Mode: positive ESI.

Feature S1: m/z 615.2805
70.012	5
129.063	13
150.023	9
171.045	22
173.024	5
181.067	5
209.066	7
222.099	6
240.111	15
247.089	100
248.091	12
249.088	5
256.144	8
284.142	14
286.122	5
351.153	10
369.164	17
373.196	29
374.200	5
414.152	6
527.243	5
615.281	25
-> No annotation. RT 126 s.

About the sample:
Sample origin: Pseudomonas fluorescens
Instrument: impact HD
Preparation in this study: Culture extracts by C18 SPE, resuspended in 80% methanol with amitriptyline standard; UltiMate 3000 UPLC, Kinetex C18 column (50x2.1 mm), Maxis Q-TOF, ESI positive, 5-100% acetonitrile gradient.
Setting: growth temperature 30 C
Extract: water
Medium: DSMZ medium 514
Strain: DSM 106121
Project: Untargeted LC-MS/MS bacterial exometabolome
Tags: Natural products
Repository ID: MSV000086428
